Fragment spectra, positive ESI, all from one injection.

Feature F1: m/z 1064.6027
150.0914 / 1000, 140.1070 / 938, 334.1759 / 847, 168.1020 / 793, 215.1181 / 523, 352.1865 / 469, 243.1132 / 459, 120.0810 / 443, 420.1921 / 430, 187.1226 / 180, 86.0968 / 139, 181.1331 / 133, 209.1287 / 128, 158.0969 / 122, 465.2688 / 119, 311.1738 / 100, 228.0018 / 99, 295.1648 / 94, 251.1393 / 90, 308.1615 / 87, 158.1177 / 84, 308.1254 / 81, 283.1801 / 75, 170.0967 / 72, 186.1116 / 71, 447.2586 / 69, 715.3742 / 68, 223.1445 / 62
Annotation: Small ions: 170.0967 C12H12N+, 158.1177 C8H16NO2+, 158.0969 C11H12N+, 150.0914 C9H12NO+, 140.1070 C8H14NO+, 120.0810 C8H10N+, 86.0968 C5H12N+. Elutes at 9.4 min.

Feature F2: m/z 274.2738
274.2739 / 1000 = C16H36NO2+ precursor, 60.0815 / 278 = C3H10N+, 57.0706 / 135 = C4H9+, 85.1017 / 81 = C6H13+ (loss of C10H23NO2), 71.0861 / 77 = C5H11+, 75.0447 / 37 = C3H7O2+ (loss of C13H29N), 57.0342 / 20 = C3H5O+, 83.0860 / 12 = C6H11+ (loss of C10H25NO2), 69.0705 / 7
Annotation: Tentatively (3-decoxy-2-hydroxypropyl)-trimethylazanium, CCCCCCCCCCOCC(O)C[N+](C)(C)C or a related isomer (C16H36NO2, [M]+). Elutes at 9.2 min.
Ranked candidates for C16H36NO2 [M]+: 0.54 (3-decoxy-2-hydroxypropyl)-trimethylazanium, CCCCCCCCCCOCC(O)C[N+](C)(C)C | 0.46 none of these

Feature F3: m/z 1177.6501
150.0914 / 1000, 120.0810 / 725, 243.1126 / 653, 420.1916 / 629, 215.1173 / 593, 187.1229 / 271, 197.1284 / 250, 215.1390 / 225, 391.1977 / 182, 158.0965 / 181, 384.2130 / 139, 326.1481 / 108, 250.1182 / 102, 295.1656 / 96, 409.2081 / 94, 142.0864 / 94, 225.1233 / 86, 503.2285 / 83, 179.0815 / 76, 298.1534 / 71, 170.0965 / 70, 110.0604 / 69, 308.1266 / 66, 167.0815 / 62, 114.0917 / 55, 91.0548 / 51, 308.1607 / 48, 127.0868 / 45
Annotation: Small ions: 170.0965 C12H12N+, 167.0815 C8H11N2O2+, 158.0965 C11H12N+, 150.0914 C9H12NO+, 142.0864 C7H12NO2+, 120.0810 C8H10N+, 114.0917 C6H12NO+, 110.0604 C6H8NO+, 91.0548 C7H7+. Elutes at 9.4 min.

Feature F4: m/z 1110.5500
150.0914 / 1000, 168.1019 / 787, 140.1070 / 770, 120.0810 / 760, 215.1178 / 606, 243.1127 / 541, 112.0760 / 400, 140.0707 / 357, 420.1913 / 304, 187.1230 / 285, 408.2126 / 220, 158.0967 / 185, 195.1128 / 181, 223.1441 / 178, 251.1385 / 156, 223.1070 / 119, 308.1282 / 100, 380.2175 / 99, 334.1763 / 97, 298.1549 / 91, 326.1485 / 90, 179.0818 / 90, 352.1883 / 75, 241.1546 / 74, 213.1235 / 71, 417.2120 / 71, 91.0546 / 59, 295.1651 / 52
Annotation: Small ions: 158.0967 C11H12N+, 150.0914 C9H12NO+, 140.1070 C8H14NO+, 140.0707 C7H10NO2+, 120.0810 C8H10N+, 112.0760 C6H10NO+, 91.0546 C7H7+. Elutes at 9.2 min.

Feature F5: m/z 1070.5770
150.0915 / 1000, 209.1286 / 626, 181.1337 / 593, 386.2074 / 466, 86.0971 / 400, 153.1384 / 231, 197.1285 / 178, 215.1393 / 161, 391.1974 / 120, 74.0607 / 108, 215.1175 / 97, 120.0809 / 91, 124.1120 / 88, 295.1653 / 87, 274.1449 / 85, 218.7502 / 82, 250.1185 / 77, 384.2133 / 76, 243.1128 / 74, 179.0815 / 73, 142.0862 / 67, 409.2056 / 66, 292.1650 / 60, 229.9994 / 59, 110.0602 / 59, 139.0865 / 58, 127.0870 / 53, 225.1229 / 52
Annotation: Small ions: 150.0915 C9H12NO+, 142.0862 C7H12NO2+, 139.0865 C7H11N2O+, 127.0870 C6H11N2O+, 124.1120 C8H14N+, 120.0809 C8H10N+, 110.0602 C6H8NO+, 86.0971 C5H12N+. Elutes at 9.2 min.

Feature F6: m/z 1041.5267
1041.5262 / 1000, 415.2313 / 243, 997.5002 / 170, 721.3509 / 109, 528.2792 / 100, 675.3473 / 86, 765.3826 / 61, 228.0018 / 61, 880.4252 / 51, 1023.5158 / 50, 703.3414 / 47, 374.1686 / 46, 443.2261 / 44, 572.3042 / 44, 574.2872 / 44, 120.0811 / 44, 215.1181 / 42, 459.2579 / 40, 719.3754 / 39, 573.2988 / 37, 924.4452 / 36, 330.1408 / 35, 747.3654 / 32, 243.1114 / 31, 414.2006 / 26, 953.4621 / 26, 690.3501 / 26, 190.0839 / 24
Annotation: Small ions: 120.0811 C8H10N+. Elutes at 9.3 min.

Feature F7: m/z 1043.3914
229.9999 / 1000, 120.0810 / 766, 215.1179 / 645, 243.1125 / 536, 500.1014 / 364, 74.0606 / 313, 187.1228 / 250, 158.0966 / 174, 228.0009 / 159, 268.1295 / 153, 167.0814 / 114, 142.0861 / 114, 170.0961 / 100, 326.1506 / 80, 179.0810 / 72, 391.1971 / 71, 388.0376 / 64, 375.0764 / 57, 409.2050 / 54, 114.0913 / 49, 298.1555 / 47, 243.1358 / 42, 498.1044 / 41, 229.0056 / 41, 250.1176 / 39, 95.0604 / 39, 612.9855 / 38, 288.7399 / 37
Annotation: Small ions: 158.0966 C11H12N+, 120.0810 C8H10N+, 74.0606 C3H8NO+. Elutes at 9.2 min.

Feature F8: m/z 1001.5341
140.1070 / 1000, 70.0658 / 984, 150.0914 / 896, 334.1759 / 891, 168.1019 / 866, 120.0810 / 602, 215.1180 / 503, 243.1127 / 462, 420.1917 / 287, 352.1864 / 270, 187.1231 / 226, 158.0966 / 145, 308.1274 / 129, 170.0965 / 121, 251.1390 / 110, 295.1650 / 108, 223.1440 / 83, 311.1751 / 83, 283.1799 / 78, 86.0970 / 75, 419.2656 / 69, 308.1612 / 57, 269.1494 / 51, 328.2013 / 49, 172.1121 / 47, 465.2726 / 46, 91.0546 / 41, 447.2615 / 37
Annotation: Small ions: 170.0965 C12H12N+, 158.0966 C11H12N+, 150.0914 C9H12NO+, 140.1070 C8H14NO+, 120.0810 C8H10N+, 86.0970 C5H12N+, 70.0658 C4H8N+. Elutes at 9.3 min.

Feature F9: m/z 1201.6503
150.0913 / 1000 = C9H12NO+, 168.1019 / 788 = C9H14NO2+, 140.1069 / 733 = C8H14NO+, 120.0810 / 711 = C8H10N+, 215.1181 / 571 = C13H15N2O+, 243.1126 / 527 = C14H15N2O2+, 420.1919 / 484 = C24H26N3O4+, 408.2126 / 418 = C18H28N6O5+•, 112.0758 / 402 = C6H10NO+, 140.0707 / 283 = C7H10NO2+, 187.1228 / 259 = C12H15N2+, 223.1442 / 213 = C12H19N2O2+, 158.0963 / 195 = C11H12N+, 195.1127 / 178 = C10H15N2O2+, 251.1387 / 154, 223.1083 / 126 = C11H15N2O3+, 380.2170 / 119 = C15H26N9O3+, 179.0814 / 108 = C9H11N2O2+, 326.1510 / 99 = C18H20N3O3+, 503.2275 / 83, 298.1546 / 80, 417.2129 / 79 = C20H33O9+, 213.1229 / 75, 334.1771 / 68 = C17H24N3O4+, 241.1551 / 66 = C12H21N2O3+, 308.1290 / 63, 217.2608 / 60, 170.0965 / 59 = C12H12N+
Annotation: Tentative composition C61H89N10O15+. Elutes at 9.2 min.

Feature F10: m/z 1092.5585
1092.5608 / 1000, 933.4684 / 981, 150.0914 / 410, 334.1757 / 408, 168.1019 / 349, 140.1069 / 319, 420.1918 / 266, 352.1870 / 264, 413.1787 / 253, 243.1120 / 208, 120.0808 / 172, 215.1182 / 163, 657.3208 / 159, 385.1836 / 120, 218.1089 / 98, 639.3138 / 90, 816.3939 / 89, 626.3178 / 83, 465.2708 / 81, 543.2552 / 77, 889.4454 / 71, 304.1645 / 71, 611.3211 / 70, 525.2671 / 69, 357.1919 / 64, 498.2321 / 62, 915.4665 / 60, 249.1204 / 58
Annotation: Small ions: 150.0914 C9H12NO+, 140.1069 C8H14NO+, 120.0808 C8H10N+. Elutes at 9.2 min.

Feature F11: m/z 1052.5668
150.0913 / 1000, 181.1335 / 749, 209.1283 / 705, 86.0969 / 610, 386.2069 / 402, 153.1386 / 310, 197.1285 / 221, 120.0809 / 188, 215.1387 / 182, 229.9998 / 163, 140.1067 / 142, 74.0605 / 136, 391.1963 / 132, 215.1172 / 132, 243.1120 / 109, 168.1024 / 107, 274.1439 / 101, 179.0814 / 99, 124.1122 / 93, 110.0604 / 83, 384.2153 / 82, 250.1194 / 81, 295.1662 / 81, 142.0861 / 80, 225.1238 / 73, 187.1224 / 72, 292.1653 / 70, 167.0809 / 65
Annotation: Small ions: 168.1024 C9H14NO2+, 153.1386 C9H17N2+, 150.0913 C9H12NO+, 124.1122 C8H14N+, 120.0809 C8H10N+, 110.0604 C6H8NO+, 86.0969 C5H12N+, 74.0605 C3H8NO+. Elutes at 9.3 min.

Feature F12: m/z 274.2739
274.2740 / 1000 = C16H36NO2+ precursor, 60.0814 / 257 = C3H10N+, 57.0706 / 115 = C4H9+, 85.1017 / 81 = C6H13+ (loss of C10H23NO2), 71.0862 / 74 = C5H11+, 75.0447 / 42 = C3H7O2+ (loss of C13H29N), 57.0344 / 23 = C3H5O+, 83.0860 / 10, 105.0697 / 9, 88.0760 / 9, 221.2033 / 8, 97.1011 / 8, 256.2621 / 8, 55.0548 / 6, 256.1791 / 6, 225.8603 / 6, 259.1315 / 6, 98.1091 / 5
Annotation: Tentatively (3-decoxy-2-hydroxypropyl)-trimethylazanium, CCCCCCCCCCOCC(O)C[N+](C)(C)C or a related isomer (C16H36NO2, [M]+). Elutes at 9.3 min.
Ranked candidates for C16H36NO2 [M]+: 0.54 (3-decoxy-2-hydroxypropyl)-trimethylazanium, CCCCCCCCCCOCC(O)C[N+](C)(C)C | 0.46 none of these

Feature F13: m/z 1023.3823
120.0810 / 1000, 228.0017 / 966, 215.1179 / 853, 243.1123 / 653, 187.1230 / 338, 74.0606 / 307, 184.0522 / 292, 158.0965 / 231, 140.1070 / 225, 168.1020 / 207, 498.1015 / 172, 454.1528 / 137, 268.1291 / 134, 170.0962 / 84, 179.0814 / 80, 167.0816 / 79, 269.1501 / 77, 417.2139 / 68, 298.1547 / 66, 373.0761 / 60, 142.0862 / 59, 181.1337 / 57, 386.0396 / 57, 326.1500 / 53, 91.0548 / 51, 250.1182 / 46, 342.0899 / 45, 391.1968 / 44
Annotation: Small ions: 167.0816 C8H11N2O2+, 158.0965 C11H12N+, 142.0862 C7H12NO2+, 140.1070 C8H14NO+, 120.0810 C8H10N+, 91.0548 C7H7+, 74.0606 C3H8NO+. Elutes at 9.3 min.

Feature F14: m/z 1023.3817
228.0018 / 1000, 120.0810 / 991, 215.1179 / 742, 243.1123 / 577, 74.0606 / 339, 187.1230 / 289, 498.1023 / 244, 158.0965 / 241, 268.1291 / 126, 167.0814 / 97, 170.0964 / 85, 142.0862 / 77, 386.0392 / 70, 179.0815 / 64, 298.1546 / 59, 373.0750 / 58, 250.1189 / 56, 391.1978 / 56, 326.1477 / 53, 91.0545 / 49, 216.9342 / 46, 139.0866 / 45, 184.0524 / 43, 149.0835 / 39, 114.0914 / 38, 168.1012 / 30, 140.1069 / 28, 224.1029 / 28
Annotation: Small ions: 170.0964 C12H12N+, 158.0965 C11H12N+, 142.0862 C7H12NO2+, 120.0810 C8H10N+, 74.0606 C3H8NO+. Elutes at 9.2 min.

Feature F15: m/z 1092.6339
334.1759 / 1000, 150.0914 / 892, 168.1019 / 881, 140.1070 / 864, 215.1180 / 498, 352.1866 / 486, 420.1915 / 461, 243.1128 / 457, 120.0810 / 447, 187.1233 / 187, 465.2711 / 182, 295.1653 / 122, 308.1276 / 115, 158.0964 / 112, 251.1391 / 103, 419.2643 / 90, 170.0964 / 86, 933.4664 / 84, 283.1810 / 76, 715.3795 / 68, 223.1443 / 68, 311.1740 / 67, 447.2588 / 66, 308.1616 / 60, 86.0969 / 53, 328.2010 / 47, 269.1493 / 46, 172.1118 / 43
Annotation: Small ions: 170.0964 C12H12N+, 158.0964 C11H12N+, 150.0914 C9H12NO+, 140.1070 C8H14NO+, 120.0810 C8H10N+, 86.0969 C5H12N+. Elutes at 9.3 min.

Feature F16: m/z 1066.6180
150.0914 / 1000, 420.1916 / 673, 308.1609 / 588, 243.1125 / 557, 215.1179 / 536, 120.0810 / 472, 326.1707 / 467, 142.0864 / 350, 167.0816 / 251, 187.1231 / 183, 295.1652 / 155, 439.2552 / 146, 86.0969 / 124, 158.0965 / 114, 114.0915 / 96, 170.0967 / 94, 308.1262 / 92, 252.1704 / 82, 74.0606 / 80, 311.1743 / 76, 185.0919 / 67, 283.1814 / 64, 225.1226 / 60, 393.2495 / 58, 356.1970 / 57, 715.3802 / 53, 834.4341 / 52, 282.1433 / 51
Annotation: Small ions: 170.0967 C12H12N+, 167.0816 C8H11N2O2+, 158.0965 C11H12N+, 150.0914 C9H12NO+, 142.0864 C7H12NO2+, 120.0810 C8H10N+, 114.0915 C6H12NO+, 86.0969 C5H12N+, 74.0606 C3H8NO+. Elutes at 9.1 min.

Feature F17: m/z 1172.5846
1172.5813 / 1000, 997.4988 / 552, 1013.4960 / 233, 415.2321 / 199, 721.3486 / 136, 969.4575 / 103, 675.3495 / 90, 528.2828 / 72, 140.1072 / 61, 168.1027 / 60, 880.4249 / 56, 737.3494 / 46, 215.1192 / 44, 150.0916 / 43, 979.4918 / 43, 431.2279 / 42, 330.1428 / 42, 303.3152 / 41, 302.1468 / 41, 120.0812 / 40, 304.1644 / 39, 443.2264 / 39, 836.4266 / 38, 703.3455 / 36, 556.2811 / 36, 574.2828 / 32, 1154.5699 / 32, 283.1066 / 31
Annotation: Small ions: 168.1027 C9H14NO2+, 150.0916 C9H12NO+, 140.1072 C8H14NO+, 120.0812 C8H10N+. Elutes at 9.3 min.

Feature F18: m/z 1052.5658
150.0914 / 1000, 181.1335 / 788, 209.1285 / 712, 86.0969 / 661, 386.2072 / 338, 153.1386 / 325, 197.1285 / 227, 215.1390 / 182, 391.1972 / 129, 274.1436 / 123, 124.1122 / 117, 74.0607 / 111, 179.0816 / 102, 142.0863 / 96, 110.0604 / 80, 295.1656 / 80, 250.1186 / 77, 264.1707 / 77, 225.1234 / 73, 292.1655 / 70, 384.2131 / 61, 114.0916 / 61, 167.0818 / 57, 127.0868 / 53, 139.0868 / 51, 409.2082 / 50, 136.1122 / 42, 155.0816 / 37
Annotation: Small ions: 167.0818 C8H11N2O2+, 153.1386 C9H17N2+, 150.0914 C9H12NO+, 142.0863 C7H12NO2+, 139.0868 C7H11N2O+, 127.0868 C6H11N2O+, 124.1122 C8H14N+, 114.0916 C6H12NO+, 110.0604 C6H8NO+, 86.0969 C5H12N+, 74.0607 C3H8NO+. Elutes at 9.2 min.

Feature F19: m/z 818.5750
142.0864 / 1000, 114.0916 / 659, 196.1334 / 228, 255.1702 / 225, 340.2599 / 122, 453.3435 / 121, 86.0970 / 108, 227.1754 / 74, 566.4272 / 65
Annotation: Small ions: 142.0864 C7H12NO2+, 114.0916 C6H12NO+, 86.0970 C5H12N+. Elutes at 9.4 min.

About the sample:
Organism or sample type: Rivularia sp.
Instrument: Q Exactive HF
Material: cyanobacterial biofilm crude extract
Study: Native Metabolomics - Chymotrypsin Binding Validation Experiments
Accession: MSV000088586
